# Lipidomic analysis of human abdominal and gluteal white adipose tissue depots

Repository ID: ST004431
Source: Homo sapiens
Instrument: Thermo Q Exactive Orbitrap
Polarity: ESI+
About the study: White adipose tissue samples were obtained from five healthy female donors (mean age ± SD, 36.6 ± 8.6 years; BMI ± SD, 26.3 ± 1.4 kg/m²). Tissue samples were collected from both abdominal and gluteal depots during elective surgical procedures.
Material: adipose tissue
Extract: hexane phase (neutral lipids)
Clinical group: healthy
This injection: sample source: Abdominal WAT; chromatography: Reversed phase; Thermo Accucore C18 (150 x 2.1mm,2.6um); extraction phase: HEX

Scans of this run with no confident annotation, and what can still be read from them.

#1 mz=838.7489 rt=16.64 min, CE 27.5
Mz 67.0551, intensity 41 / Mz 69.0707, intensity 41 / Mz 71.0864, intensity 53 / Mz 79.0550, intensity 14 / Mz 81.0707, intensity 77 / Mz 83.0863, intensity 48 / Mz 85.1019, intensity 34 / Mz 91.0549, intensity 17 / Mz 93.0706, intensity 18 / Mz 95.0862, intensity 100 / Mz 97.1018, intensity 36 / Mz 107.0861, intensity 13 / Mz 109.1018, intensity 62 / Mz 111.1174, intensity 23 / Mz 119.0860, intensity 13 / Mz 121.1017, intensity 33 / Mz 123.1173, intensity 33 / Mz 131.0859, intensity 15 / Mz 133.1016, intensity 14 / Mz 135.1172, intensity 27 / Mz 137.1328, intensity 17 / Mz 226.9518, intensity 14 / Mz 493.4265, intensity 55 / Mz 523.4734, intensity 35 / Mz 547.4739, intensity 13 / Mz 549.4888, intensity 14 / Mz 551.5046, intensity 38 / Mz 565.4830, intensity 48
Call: Ion formula probably C51H100NO7+. The spectrum may be mixed.

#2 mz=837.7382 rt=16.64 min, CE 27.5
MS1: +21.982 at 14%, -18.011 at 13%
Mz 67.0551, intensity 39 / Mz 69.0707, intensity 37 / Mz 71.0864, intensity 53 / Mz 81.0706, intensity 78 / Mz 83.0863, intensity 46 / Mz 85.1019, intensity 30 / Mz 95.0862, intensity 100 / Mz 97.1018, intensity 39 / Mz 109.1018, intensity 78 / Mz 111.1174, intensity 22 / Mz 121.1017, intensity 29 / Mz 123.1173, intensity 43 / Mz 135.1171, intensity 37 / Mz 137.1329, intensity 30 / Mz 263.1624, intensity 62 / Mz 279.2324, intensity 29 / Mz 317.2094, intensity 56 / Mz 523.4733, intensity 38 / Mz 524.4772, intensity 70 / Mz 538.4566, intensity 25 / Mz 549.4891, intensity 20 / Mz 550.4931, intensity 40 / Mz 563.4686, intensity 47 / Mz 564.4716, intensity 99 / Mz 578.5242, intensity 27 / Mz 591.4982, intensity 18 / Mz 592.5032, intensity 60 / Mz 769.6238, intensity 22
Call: Ion formula probably C51H98NO7+.

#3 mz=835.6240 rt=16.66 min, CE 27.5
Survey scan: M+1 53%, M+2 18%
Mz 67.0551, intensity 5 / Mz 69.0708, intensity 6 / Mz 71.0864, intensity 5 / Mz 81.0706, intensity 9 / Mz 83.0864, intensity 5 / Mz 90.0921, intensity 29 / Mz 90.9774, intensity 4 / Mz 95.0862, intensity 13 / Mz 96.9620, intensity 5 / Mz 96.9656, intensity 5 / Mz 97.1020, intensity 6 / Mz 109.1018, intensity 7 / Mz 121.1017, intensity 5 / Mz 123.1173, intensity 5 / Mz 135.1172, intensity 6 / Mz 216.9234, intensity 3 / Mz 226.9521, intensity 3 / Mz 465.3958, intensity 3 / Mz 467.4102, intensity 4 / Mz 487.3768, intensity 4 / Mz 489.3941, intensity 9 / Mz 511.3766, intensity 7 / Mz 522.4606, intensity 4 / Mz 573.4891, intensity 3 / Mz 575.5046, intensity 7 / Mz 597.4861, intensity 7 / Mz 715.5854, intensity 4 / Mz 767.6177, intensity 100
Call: The ion is C51H88KO6+. This ion alone may not settle the call.

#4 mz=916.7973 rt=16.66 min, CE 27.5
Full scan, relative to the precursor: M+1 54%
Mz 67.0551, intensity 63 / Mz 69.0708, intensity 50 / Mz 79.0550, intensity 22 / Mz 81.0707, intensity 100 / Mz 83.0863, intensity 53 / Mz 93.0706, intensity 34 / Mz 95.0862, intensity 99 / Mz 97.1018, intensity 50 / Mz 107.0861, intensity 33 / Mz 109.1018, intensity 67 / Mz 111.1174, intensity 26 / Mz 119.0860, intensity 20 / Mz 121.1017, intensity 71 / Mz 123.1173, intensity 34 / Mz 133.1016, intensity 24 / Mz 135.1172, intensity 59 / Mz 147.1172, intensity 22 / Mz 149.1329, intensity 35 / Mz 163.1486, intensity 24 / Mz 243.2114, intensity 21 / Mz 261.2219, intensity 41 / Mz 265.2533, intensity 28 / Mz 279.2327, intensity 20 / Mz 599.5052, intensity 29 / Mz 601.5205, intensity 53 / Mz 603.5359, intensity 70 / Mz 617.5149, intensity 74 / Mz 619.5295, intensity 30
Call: Ion formula probably C57H106NO7+.

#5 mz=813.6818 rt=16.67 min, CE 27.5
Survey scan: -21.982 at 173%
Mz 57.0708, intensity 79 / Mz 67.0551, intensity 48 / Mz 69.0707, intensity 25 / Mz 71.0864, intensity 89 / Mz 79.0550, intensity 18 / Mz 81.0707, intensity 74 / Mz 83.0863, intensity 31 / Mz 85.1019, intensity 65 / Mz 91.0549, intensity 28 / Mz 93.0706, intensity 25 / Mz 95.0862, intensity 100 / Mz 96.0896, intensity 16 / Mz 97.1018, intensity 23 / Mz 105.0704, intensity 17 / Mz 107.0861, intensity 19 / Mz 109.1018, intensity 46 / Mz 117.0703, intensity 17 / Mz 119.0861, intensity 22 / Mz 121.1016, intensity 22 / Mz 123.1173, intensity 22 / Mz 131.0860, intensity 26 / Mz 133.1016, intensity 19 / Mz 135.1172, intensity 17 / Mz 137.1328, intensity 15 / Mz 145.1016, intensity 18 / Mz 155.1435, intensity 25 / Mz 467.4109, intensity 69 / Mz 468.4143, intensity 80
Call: Ion formula probably C51H90NO6+.

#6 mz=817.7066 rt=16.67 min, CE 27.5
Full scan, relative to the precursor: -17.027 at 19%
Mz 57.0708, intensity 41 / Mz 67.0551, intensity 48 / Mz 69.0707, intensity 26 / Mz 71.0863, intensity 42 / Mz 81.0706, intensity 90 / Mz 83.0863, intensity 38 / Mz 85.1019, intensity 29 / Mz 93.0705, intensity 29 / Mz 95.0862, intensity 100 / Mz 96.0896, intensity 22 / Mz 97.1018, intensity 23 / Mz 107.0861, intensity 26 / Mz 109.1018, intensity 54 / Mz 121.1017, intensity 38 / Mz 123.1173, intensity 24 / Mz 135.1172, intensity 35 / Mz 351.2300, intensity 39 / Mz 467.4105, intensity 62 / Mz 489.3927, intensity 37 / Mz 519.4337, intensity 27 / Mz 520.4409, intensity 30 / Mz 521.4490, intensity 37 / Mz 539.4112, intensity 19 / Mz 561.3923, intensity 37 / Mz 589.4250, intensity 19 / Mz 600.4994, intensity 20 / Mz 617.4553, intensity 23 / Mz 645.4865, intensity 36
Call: Low-mass fragments fit 109.1018 C8H13+, 95.0862 C7H11+, 93.0705 C7H9+, 85.1019 C6H13+, 83.0863 C6H11+, 81.0706 C6H9+, 71.0863 C5H11+, 67.0551 C5H7+.

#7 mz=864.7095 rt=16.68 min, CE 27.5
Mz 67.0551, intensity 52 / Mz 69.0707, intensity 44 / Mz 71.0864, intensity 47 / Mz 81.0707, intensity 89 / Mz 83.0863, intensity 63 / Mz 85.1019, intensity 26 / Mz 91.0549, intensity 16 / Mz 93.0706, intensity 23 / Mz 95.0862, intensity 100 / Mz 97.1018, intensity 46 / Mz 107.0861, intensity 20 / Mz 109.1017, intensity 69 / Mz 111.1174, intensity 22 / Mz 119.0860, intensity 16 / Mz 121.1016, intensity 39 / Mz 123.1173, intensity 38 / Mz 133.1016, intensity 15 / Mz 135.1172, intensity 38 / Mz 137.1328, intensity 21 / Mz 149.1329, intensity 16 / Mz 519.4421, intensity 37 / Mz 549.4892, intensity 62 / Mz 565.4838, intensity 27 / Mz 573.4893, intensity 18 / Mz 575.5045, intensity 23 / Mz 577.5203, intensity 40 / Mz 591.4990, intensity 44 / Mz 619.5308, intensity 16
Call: Ion formula probably C55H94NO6+. The spectrum may be mixed.

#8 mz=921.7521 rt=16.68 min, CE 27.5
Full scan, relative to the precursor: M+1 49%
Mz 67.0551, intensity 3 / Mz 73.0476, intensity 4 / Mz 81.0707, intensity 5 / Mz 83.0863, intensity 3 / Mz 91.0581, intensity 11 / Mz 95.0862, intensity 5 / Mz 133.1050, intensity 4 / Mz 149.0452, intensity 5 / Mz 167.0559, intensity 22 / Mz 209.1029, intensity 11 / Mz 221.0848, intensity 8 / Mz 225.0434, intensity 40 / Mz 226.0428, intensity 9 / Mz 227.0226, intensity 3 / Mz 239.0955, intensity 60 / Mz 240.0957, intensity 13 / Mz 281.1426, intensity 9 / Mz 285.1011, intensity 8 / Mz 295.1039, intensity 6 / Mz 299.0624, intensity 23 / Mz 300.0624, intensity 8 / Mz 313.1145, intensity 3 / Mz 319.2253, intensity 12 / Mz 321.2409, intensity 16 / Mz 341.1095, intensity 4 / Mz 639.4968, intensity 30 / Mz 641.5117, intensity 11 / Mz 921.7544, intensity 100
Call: Likely siloxane background ion.

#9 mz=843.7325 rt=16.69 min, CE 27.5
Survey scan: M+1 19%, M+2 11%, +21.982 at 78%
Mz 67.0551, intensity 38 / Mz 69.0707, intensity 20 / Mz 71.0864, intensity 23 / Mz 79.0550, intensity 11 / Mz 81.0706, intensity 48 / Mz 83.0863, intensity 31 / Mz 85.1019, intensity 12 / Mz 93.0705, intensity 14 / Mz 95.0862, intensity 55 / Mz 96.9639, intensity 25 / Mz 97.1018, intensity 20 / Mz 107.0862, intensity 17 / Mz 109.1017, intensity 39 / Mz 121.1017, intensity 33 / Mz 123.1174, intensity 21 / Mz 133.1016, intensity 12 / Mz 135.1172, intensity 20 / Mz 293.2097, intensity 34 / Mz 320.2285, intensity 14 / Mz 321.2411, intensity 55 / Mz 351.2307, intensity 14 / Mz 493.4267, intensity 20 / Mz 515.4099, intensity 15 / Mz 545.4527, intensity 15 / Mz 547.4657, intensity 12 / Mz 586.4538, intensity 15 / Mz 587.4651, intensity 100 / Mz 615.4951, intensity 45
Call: Low-mass fragments fit 109.1017 C8H13+, 97.1018 C7H13+, 95.0862 C7H11+, 83.0863 C6H11+, 81.0706 C6H9+, 71.0864 C5H11+, 69.0707 C5H9+, 67.0551 C5H7+.

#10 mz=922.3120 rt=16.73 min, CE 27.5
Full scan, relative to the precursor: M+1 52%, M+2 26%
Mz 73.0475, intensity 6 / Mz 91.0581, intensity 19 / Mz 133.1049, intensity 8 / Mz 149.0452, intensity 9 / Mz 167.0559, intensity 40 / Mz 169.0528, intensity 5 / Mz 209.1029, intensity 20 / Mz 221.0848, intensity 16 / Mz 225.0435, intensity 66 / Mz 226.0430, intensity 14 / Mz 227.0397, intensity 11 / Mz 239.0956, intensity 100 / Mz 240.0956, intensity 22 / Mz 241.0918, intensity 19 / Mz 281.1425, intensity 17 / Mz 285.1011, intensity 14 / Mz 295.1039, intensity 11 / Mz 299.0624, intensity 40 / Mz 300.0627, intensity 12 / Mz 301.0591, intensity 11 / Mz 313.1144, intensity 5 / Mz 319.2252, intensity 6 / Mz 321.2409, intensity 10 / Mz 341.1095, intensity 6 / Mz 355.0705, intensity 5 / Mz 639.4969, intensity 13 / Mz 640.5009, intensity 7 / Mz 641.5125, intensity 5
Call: Likely siloxane background ion.

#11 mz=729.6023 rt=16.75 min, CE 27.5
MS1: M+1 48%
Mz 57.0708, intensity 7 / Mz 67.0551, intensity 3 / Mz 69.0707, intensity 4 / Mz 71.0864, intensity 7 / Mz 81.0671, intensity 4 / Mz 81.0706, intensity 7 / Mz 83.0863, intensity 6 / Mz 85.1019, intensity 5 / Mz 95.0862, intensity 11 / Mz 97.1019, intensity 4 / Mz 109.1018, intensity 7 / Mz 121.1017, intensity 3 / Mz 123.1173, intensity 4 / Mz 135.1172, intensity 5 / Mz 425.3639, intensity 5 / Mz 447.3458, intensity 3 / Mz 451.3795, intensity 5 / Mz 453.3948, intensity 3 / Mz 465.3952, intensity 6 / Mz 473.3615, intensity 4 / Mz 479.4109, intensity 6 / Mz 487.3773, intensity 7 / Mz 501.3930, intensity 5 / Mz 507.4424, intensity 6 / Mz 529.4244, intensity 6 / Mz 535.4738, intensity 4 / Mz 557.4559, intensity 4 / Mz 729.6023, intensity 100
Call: Ion formula probably C44H82NaO6+.

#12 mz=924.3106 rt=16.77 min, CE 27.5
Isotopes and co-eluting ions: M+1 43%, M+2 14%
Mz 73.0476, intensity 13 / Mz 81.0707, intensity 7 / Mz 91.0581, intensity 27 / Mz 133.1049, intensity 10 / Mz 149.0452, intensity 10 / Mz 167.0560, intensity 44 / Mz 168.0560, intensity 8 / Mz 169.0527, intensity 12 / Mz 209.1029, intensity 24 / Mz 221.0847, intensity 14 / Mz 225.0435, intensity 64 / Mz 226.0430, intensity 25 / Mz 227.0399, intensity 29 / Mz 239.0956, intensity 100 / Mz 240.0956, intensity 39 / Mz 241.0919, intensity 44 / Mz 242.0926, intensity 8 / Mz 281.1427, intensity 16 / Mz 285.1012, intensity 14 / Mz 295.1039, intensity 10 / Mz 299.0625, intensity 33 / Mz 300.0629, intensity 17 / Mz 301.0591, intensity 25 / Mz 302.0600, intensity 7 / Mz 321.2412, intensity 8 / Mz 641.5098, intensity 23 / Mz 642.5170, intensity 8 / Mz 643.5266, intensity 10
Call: Low-mass fragments fit 149.0452 C5H9O5+, 81.0707 C6H9+.

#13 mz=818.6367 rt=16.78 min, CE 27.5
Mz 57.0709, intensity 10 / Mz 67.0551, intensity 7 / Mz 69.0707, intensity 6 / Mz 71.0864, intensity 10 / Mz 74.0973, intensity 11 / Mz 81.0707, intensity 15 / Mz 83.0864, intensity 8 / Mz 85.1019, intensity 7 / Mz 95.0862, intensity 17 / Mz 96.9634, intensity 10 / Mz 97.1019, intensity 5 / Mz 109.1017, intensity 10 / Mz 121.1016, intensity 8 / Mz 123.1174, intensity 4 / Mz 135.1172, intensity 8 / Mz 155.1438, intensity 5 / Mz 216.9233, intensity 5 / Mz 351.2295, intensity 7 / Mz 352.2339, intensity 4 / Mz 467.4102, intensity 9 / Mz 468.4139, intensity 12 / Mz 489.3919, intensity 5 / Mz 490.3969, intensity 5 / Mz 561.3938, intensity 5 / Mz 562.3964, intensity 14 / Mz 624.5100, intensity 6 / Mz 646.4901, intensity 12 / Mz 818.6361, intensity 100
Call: Ion formula probably C51H86NaO6+.

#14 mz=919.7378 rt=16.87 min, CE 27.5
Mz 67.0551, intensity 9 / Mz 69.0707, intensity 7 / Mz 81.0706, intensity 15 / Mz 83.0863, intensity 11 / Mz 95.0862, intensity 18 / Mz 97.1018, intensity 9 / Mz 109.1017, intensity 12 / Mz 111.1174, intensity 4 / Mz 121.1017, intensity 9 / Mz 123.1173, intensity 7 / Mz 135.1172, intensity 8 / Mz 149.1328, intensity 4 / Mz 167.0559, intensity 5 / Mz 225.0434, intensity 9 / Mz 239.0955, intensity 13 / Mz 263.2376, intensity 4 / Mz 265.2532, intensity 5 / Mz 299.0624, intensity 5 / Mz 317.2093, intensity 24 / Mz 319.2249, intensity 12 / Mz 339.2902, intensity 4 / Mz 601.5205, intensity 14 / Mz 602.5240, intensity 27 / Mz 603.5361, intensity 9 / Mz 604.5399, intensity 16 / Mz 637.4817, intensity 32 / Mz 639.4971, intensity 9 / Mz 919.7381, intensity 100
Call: Ion formula probably C57H100NaO7+. The spectrum may be mixed.

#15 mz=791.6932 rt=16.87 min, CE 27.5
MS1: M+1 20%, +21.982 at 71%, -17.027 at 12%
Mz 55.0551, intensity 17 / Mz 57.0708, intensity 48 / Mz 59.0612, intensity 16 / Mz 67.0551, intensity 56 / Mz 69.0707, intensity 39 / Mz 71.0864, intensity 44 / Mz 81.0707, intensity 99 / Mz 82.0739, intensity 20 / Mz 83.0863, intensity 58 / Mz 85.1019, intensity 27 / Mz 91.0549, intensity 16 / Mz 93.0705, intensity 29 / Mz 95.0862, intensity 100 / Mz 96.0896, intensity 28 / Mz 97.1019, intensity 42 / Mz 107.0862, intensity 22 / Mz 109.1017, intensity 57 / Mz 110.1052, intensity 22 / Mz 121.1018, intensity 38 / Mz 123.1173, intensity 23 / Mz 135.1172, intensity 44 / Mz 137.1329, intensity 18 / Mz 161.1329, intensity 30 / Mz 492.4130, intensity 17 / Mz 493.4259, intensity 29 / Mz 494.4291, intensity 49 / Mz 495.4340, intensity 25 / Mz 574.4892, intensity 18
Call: Low-mass fragments fit 109.1017 C8H13+, 97.1019 C7H13+, 95.0862 C7H11+, 83.0863 C6H11+, 81.0707 C6H9+, 71.0864 C5H11+, 69.0707 C5H9+, 67.0551 C5H7+.

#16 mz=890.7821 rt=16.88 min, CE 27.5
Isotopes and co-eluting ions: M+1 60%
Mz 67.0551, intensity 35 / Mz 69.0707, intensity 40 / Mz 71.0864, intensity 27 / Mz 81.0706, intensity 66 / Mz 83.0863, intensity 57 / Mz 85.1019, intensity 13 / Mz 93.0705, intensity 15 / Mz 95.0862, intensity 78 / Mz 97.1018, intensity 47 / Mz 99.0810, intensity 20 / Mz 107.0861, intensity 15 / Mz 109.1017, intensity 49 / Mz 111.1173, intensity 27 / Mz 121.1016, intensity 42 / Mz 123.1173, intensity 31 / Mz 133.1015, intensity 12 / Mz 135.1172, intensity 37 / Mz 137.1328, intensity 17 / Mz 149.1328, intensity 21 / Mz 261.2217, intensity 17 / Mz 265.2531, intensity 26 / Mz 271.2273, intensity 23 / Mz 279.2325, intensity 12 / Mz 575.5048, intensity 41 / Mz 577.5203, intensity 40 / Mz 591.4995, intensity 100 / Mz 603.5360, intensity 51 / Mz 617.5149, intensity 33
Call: The ion is C55H104NO7+.

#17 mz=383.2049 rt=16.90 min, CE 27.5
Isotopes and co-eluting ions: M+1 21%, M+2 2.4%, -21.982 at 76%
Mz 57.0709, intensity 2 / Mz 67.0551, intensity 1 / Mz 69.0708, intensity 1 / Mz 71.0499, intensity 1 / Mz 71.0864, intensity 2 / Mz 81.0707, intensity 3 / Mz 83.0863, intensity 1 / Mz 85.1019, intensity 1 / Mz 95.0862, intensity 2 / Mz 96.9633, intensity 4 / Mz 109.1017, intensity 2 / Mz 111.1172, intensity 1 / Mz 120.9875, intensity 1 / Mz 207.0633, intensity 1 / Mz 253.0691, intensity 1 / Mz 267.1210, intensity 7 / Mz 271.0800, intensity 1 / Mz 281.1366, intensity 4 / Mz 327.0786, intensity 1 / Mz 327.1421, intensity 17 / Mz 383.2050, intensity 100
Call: Neutral losses: C4H8 to 327.1421. The ion is C18H32NaO7+.

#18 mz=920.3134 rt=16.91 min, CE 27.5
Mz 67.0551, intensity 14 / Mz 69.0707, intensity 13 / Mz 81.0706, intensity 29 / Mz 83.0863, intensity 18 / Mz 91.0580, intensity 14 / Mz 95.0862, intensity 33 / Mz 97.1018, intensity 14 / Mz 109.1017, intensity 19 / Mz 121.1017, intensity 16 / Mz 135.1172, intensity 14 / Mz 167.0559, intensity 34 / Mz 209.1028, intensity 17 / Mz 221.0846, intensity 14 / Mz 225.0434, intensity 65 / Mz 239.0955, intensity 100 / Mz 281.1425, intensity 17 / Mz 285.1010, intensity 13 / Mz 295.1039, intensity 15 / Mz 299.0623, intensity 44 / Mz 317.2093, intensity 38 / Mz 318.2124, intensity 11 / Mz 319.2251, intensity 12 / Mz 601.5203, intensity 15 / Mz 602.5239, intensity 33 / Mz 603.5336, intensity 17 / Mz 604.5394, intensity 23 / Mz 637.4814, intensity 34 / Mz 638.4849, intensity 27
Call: Likely siloxane background ion. A better scan would help confirm this. The spectrum may be mixed.

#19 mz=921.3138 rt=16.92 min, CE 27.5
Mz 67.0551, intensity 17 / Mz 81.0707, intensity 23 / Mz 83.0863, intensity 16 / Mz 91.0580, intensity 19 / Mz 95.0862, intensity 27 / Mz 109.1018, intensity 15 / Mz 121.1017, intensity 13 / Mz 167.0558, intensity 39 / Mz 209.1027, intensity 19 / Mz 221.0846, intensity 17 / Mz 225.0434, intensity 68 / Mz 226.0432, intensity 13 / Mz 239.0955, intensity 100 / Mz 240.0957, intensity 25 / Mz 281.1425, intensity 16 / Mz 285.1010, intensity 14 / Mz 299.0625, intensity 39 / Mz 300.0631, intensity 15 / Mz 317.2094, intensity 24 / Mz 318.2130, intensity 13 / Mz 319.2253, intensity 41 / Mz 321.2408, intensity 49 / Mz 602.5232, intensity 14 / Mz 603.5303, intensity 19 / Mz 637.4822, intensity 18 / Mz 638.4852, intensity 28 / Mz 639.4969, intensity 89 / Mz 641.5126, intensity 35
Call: Likely siloxane background ion. A better scan would help confirm this. The spectrum may be mixed.
